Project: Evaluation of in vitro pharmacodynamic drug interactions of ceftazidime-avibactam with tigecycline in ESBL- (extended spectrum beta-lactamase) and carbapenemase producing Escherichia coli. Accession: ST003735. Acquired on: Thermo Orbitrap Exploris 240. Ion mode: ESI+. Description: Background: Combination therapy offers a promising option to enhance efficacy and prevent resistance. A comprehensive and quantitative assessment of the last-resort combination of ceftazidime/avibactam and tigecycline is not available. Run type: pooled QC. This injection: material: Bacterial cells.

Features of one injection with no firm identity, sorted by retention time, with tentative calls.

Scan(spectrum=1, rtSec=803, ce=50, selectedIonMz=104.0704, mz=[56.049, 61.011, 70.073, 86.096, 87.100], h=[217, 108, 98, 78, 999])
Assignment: Ion C4H10NO2+, likely [M+H]+ of C4H9NO2; structure open. Much of the strong signal is not assigned to this ion. The spectrum may be mixed.

Scan(spectrum=2, z="1+", rtSec=804, ce=50, selectedIonMz=70.0650, mz=[41.039, 43.054, 68.050, 70.065], h=[9, 12, 7, 999], assignment=["C3H5+ loss of CH3N", "C3H7+ loss of HCN", "", "C4H8N+ precursor"])
Assignment: Composition C4H8N+; not identified further. Possibly formed in the source. (p = 0.99)

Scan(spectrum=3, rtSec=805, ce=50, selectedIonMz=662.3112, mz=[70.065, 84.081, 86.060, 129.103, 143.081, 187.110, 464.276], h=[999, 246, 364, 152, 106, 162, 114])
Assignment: Small ions: 143.081 C6H11N2O2+, 129.103 C6H13N2O+, 86.060 C4H8NO+, 84.081 C5H10N+, 70.065 C4H8N+. Possible markers: 84.081 (lysine or pipecolate immonium), 70.065 (proline immonium). No formula scored well. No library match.

Scan(spectrum=4, rtSec=806, ce=50, selectedIonMz=74.0599, mz=[41.700, 45.992, 46.065, 51.300, 54.488, 55.086, 56.049, 57.034, 68.826, 74.060], h=[40, 48, 70, 41, 46, 49, 856, 389, 45, 999], assignment=["", "", "C2H8N+ loss of CO", "", "", "", "C3H6N+ loss of H2O", "C3H5O+ loss of NH3", "", "C3H8NO+ precursor"])
Assignment: Ion C3H8NO+, likely [M+H]+ of C3H7NO; structure open. (p = 0.89).
Chance of each structure for C3H7NO [M+H]+: Aminoacetone, CC(=O)CN (0.39) | Propanamide, CCC(N)=O (0.09) | 2-aminoprop-2-en-1-ol, C=C(N)CO (0.03) | none of these (0.49)

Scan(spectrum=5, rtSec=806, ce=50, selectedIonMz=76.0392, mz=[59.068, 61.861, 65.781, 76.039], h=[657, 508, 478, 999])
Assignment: Best ion formula, uncertain: C2H6NO2+. This scan alone may not settle the call. Much of the strong signal is not assigned to this ion.

Scan(spectrum=6, rtSec=806, ce=50, selectedIonMz=203.1390, mz=[72.545, 80.831, 86.096], h=[239, 221, 999], assignment=["", "", "C5H12N+"])
Assignment: Ion C9H19N2O3+, likely [M+H]+ of C9H18N2O3; structure open. Likely class: Carboxylic acids and derivatives. This scan alone may not settle the call. (p = 0.93).
Chance of each structure for C9H18N2O3 [M+H]+: Ala-Ile, CCC(C)C(NC(=O)C(C)N)C(=O)O (0.22) | Ala-Leu, CC(C)CC(NC(=O)C(C)N)C(=O)O (0.04) | none of these (0.74)

Scan(spectrum=7, rtSec=807, ce=50, selectedIonMz=69.0697, mz=[41.038, 42.438, 42.556, 43.546, 65.239, 69.070], h=[999, 74, 103, 86, 96, 112], assignment=["C3H5+ loss of C2H4", "", "", "", "", "C5H9+ precursor"])
Assignment: Composition C5H9+; not identified further. This scan alone may not settle the call. (p = 0.93)

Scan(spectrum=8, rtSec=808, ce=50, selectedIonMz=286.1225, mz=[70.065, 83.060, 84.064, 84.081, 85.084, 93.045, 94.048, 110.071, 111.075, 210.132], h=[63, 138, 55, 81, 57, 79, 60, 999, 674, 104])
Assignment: Ion C11H17N4O5+, likely [M+H]+ of C11H16N4O5; structure open. Likely class: Carboxylic acids and derivatives. The selected precursor is its M+1 isotope peak. (p = 0.92)

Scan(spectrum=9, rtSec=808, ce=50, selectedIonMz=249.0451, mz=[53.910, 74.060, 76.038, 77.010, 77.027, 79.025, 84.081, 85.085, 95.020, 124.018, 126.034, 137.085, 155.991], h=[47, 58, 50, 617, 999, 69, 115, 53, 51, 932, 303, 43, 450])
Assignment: No formula scored well. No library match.

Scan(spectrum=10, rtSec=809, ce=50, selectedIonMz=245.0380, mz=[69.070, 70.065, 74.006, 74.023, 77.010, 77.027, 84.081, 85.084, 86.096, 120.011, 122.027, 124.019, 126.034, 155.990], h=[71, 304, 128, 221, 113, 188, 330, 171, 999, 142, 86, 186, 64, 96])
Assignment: Small ions: 74.023 C2H4NO2+. No formula scored well. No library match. The spectrum may be mixed.

Scan(spectrum=11, z="1+", rtSec=809, ce=50, selectedIonMz=70.0650, mz=[41.038, 43.054, 68.050, 70.065], h=[8, 8, 7, 999], assignment=["C3H5+ loss of CH3N", "C3H7+ loss of HCN", "", "C4H8N+ precursor"])
Assignment: Composition C4H8N+; not identified further. Possibly formed in the source. (p = 0.99)

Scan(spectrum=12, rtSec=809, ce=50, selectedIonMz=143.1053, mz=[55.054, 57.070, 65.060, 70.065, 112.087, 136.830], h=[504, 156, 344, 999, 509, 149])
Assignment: Small ions: 112.087 C5H10N3+, 70.065 C4H8N+, 57.070 C4H9+, 55.054 C4H7+. Possible markers: 70.065 (proline immonium). No formula scored well. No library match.

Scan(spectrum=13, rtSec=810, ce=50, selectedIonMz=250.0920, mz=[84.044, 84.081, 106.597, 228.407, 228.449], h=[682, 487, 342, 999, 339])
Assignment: Best ion formula, uncertain: C9H16NO7+. This scan alone may not settle the call. Much of the strong signal is not assigned to this ion.

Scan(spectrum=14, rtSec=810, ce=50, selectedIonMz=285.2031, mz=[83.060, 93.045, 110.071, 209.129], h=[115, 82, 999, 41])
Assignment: Candidate ion formulas, none certain: C12H25N6O2+ 0.58. Top candidate: [M+H]+ of C12H24N6O2. Assuming C12H25N6O2+: fragment formulas: 110.071 C5H8N3+, 93.045 C5H5N2+, 83.060 C4H7N2+. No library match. The spectrum may be mixed.

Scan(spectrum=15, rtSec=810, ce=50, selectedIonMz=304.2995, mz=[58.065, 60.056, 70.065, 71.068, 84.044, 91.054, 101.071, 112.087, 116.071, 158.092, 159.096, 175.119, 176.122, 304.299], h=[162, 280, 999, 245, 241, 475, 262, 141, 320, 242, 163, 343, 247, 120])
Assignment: [M]+ of C21H38N; probably Benzododecinium, CCCCCCCCCCCC[N+](C)(C)Cc1ccccc1 or a near isomer. Much of the strong signal is not assigned to this ion. The spectrum may be mixed.
